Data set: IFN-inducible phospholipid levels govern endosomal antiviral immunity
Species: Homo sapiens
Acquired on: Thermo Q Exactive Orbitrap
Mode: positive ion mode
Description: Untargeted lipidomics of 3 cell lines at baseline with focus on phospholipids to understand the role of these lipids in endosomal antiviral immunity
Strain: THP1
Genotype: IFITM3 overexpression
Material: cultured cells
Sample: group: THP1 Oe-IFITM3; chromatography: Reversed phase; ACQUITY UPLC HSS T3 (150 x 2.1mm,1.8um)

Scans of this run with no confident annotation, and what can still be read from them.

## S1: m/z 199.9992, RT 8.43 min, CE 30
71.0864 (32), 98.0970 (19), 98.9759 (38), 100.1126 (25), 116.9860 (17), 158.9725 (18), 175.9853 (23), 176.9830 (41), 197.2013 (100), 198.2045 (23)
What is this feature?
No confident formula. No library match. The spectrum may be mixed.

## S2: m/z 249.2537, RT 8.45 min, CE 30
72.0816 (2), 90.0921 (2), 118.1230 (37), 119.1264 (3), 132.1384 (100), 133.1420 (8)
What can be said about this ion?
Fragments with one fitting formula: 132.1384 C7H18NO+, 118.1230 C6H16NO+. No confident formula. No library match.

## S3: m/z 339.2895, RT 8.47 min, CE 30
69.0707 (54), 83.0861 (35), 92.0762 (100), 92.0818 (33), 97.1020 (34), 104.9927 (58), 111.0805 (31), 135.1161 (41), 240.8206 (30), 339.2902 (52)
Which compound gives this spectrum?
Best ion formula, uncertain: C21H39O3+.

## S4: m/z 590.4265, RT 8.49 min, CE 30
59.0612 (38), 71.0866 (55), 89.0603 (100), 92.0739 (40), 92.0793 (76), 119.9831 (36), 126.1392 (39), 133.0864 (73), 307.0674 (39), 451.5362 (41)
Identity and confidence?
[M+NH4]+ of C31H56O9; best candidate, uncertain: CCCCCCCCCc1ccc(OCCOCCOCCOCCOCCOCCOCCOCCO)cc1.

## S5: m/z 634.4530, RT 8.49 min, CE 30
53.9712 (26), 59.0611 (42), 89.0604 (100, C4H9O2+), 92.0781 (36), 96.9078 (27), 105.0387 (27), 121.0648 (39, C8H9O+), 133.0856 (62, C6H13O3+), 152.0475 (32, C8H8O3+•), 358.0033 (30)
Annotation?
[M+NH4]+ of C33H60O10; best candidate, uncertain: Nonoxynol-9, CCCCCCCCCc1ccc(OCCOCCOCCOCCOCCOCCOCCOCCOCCO)cc1. Confidence 0.66.
Structure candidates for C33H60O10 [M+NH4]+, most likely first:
  Nonoxynol-9, CCCCCCCCCc1ccc(OCCOCCOCCOCCOCCOCCOCCOCCOCCO)cc1, p=66%
  none of these, p=34%

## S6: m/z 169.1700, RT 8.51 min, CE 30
71.0863 (19, C5H11+ loss of C5H10N2), 72.0816 (17, C4H10N+ loss of C6H11N), 83.0862 (7, C6H11+ loss of C4H10N2), 86.0971 (19, C5H12N+ loss of C5H9N), 100.1125 (17, C6H14N+ loss of C4H7N), 110.0968 (6, C7H12N+ loss of C3H9N), 111.0920 (12, C6H11N2+ loss of C4H10), 123.1170 (17, C9H15+ loss of CH6N2), 141.1273 (20), 169.1699 (100, C10H21N2+ (precursor))
Annotation?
Best ion formula, uncertain: C10H21N2+. Confidence 0.56.

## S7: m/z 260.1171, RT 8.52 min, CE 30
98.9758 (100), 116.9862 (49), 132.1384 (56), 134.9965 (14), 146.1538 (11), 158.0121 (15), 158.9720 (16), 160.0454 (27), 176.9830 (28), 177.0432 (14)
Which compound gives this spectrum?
Fragments with one fitting formula: 132.1384 C7H18NO+. No confident formula. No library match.

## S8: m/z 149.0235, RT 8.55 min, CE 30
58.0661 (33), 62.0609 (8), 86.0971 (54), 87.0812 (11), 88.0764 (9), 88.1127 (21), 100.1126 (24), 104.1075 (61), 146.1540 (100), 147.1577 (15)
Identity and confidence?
No confident formula. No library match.

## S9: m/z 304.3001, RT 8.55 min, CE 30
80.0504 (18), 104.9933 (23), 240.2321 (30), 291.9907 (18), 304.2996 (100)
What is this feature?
Best ion formula, uncertain: C21H38N+.

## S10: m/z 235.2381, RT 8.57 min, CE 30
76.0764 (2), 118.1229 (100, C6H16NO+ loss of C6H15NO), 119.1264 (7), 132.1384 (10, C7H18NO+ loss of C5H13NO)
Identity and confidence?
Best ion formula, uncertain: C12H31N2O2+. The call may need more than this one scan. Confidence 0.67.

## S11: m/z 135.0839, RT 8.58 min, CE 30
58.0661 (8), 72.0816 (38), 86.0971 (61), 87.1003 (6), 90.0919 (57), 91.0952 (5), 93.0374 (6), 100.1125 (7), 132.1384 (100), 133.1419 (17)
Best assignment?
Fragments with one fitting formula: 72.0816 C4H10N+, 58.0661 C3H8N+. No confident formula. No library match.

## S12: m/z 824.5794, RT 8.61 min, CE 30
86.0971 (7, C5H12N+), 92.0775 (9), 95.0862 (4, C7H11+), 121.1017 (4), 184.0735 (100, C5H15NO4P+), 185.0772 (7), 293.8106 (4), 549.4857 (11), 552.3559 (3), 639.4948 (3)
Annotation?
Tentatively the lipid PC 38:5;O (C46H82NO9P, [M+H]+). Confidence 0.69.

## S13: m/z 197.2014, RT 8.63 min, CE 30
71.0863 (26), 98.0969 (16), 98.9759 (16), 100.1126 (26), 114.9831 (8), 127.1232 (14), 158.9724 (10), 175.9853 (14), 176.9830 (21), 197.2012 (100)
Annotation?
Best ion formula, uncertain: C12H25N2+. The call may need more than this one scan.

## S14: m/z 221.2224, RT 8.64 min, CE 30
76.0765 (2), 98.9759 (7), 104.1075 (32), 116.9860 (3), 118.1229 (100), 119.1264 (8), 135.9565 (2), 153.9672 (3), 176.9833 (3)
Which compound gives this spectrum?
Fragments with one fitting formula: 118.1229 C6H16NO+, 104.1075 C5H14NO+. Commonly read as 104.1075 (choline), though other structures fit. No confident formula. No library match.

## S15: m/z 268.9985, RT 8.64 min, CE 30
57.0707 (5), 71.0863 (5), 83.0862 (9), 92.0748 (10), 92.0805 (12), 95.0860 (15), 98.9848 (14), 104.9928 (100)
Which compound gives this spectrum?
Likely salt cluster ion: C6H9O6Na4+. Confidence 0.97.

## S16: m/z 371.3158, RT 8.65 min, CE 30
57.0708 (33, C4H9+ from *CCCC), 71.0863 (43, C5H11+), 92.0737 (26), 92.0796 (45), 101.0602 (47, C5H9O2+), 111.0445 (51, C6H7O2+), 129.0549 (100, C6H9O3+), 147.0656 (37, C6H11O4+), 368.4243 (52), 369.4267 (48)
What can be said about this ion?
[M+H]+ of C22H42O4, probably Di(2-ethylhexyl) adipate, CCCCC(CC)COC(=O)CCCCC(=O)OCC(CC)CCCC. Confidence 0.79.
Structure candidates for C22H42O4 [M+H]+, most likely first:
  Di(2-ethylhexyl) adipate, CCCCC(CC)COC(=O)CCCCC(=O)OCC(CC)CCCC, p=79%
  Dioctyl adipate, CCCCCCCCOC(=O)CCCCC(=O)OCCCCCCCC, p=5%
  none of these, p=16%

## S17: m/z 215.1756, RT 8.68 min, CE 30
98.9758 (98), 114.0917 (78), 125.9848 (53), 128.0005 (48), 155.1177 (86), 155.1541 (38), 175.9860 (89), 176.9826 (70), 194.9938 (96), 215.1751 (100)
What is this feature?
Best ion formula, uncertain: C11H23N2O2+. The call may need more than this one scan. Some main peaks are unassigned, so the spectrum may be mixed.

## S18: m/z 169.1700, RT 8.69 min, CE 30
71.0863 (19, C5H11+ loss of C5H10N2), 72.0816 (18, C4H10N+ loss of C6H11N), 83.0862 (6, C6H11+ loss of C4H10N2), 86.0971 (20, C5H12N+ loss of C5H9N), 100.1125 (18, C6H14N+ loss of C4H7N), 110.0968 (7, C7H12N+ loss of C3H9N), 111.0921 (12, C6H11N2+ loss of C4H10), 123.1170 (18, C9H15+ loss of CH6N2), 141.1274 (20), 169.1699 (100, C10H21N2+ (precursor))
Best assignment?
Best ion formula, uncertain: C10H21N2+. Confidence 0.56.

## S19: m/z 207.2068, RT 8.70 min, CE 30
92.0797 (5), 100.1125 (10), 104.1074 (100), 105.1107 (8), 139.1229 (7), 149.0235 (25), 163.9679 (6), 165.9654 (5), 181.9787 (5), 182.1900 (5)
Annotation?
The ion at 104.1074 would be the monomer if this is a proton-bound dimer. Fragments with one fitting formula: 104.1074 C5H14NO+. Commonly read as 104.1074 (choline), though other structures fit. No confident formula. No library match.

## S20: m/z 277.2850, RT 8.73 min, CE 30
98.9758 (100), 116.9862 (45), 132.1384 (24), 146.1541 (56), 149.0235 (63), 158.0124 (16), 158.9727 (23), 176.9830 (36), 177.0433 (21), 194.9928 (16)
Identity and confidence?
Fragments with one fitting formula: 146.1541 C8H20NO+, 132.1384 C7H18NO+. No confident formula. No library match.

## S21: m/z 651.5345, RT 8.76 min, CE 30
59.0613 (53), 67.0550 (37, C5H7+), 69.0709 (45, C5H9+), 79.0547 (36, C6H7+), 81.0706 (100, C6H9+), 95.0861 (82, C7H11+), 97.1013 (40, C7H13+), 117.0696 (37, C9H9+), 135.1174 (36, C10H15+), 629.7861 (40)
What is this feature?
Best ion formula, uncertain: C43H71O4+.

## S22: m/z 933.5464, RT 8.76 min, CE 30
71.0863 (7, C5H11+), 79.0551 (9, C6H7+), 92.0772 (10), 121.0545 (8), 230.8457 (10), 283.0192 (100, C6H13NaO9P+), 286.9907 (38), 287.9948 (11), 416.4328 (10)
What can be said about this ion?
Likely the lipid PI 40:6 (C49H83O13P, [M+Na]+). Confidence 0.82.

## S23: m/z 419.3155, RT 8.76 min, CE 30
57.0709 (63, C4H9+), 59.0614 (13), 71.0863 (100, C5H11+), 85.1018 (51, C6H13+), 92.0768 (19), 149.0232 (71, C8H5O3+), 171.1381 (82, C10H19O2+), 294.2993 (15)
Best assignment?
Ion C26H43O4+, likely [M+H]+ of C26H42O4; structure open. Class: Benzene and substituted derivatives. Confidence 0.84.
Structure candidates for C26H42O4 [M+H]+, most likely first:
  Diisononyl phthalate, CC(C)CCCCCCOC(=O)c1ccccc1C(=O)OCCCCCCC(C)C, p=25%
  Octyl decyl phthalate, CCCCCCCCCCOC(=O)c1ccccc1C(=O)OCCCCCCCC, p=14%
  Maxacalcitol, C=C1C(=CC=C2CCCC3(C)C2CCC3C(C)OCCC(C)(C)O)CC(O)CC1O, p=11%
  Dinonyl phthalate, CCCCCCCCCOC(=O)c1ccccc1C(=O)OCCCCCCCCC, p=7%
  Bis(3,5,5-trimethylhexyl) phthalate, CC(CCOC(=O)c1ccccc1C(=O)OCCC(C)CC(C)(C)C)CC(C)(C)C, p=3%
  none of these, p=40%

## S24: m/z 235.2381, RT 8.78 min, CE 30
76.0765 (3), 118.1229 (100, C6H16NO+ loss of C6H15NO), 119.1264 (7), 132.1385 (11, C7H18NO+ loss of C5H13NO)
Which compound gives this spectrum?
Best ion formula, uncertain: C12H31N2O2+. The call may need more than this one scan. Confidence 0.67.

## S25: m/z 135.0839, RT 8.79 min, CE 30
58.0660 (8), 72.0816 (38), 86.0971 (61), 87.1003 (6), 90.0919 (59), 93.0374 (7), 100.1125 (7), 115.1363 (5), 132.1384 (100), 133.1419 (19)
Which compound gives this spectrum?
Fragments with one fitting formula: 72.0816 C4H10N+, 58.0660 C3H8N+. No confident formula. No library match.

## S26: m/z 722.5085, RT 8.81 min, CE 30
67.0551 (6, C5H7+), 71.0864 (6, C5H11+), 85.1020 (7, C6H13+), 89.0604 (10), 92.0743 (7), 92.0801 (8), 95.0861 (8, C7H11+), 133.0858 (7), 184.0735 (100, C5H15NO4P+), 266.2847 (6, C18H36N+)
Identity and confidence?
Best ion formula, uncertain: C41H73NO7P+. Confidence 0.61.

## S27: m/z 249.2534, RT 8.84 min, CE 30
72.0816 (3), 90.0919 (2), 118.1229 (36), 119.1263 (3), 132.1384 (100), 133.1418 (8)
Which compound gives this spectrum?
Fragments with one fitting formula: 132.1384 C7H18NO+, 118.1229 C6H16NO+. No confident formula. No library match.

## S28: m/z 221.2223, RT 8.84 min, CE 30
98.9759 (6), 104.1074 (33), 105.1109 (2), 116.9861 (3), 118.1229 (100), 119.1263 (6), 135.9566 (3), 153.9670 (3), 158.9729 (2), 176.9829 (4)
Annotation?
Fragments with one fitting formula: 118.1229 C6H16NO+, 104.1074 C5H14NO+. Commonly read as 104.1074 (choline), though other structures fit. No confident formula. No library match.

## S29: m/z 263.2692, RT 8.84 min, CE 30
90.0922 (3), 98.9759 (4), 118.1227 (3), 119.0192 (4), 132.1384 (100, C7H18NO+ loss of C7H17NO), 133.1419 (7), 146.1540 (17, C8H20NO+ loss of C6H15NO), 160.0456 (5), 161.0659 (3)
Identity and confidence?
Ion C14H35N2O2+, likely [2M+H]+ of C7H17NO; structure open. Class: Organonitrogen compounds. Another ion of the same compound would help confirm this. Confidence 0.73.

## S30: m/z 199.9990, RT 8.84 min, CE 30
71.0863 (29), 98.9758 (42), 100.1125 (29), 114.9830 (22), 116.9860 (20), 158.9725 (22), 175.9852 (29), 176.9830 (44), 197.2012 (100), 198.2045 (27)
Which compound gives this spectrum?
No confident formula. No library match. The spectrum may be mixed.

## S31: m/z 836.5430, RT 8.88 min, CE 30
67.0551 (42, C5H7+), 69.0707 (46, C5H9+), 71.0864 (36, C5H11+), 81.0706 (55, C6H9+), 83.0863 (64, C6H11+), 95.0862 (77, C7H11+), 109.1016 (45, C8H13+), 184.0735 (100, C5H15NO4P+), 577.5196 (63, C37H69O4+), 651.5319 (72)
What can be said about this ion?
Likely the lipid PS 40:6 (C46H78NO10P, [M+H]+). Confidence 0.75.

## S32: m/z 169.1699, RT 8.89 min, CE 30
71.0863 (20, C5H11+ loss of C5H10N2), 72.0816 (17, C4H10N+ loss of C6H11N), 83.0862 (7, C6H11+ loss of C4H10N2), 86.0971 (21, C5H12N+ loss of C5H9N), 100.1126 (19, C6H14N+ loss of C4H7N), 110.0968 (8, C7H12N+ loss of C3H9N), 111.0921 (11, C6H11N2+ loss of C4H10), 123.1170 (19, C9H15+ loss of CH6N2), 141.1274 (22), 169.1699 (100, C10H21N2+ (precursor))
What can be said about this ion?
Best ion formula, uncertain: C10H21N2+. Confidence 0.56.

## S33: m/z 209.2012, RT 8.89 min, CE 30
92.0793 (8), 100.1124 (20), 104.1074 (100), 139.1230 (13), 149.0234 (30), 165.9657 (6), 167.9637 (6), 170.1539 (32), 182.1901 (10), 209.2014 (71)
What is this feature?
Best ion formula, uncertain: C13H25N2+. The call may need more than this one scan. Some main peaks are unassigned, so the spectrum may be mixed.

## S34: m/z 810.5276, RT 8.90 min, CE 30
67.0551 (8, C5H7+), 71.0864 (9, C5H11+), 81.0706 (12, C6H9+), 86.0971 (8, C5H12N+), 93.0705 (8, C7H9+), 95.0862 (12, C7H11+), 184.0734 (100, C5H15NO4P+), 207.9984 (12), 341.3047 (22), 625.5192 (15)
Which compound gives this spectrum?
Ion C44H77NO10P+, likely [M+H]+ of C44H76NO10P; structure open. Class: Glycerophospholipids. This scan alone may not settle the call. Confidence 0.90.
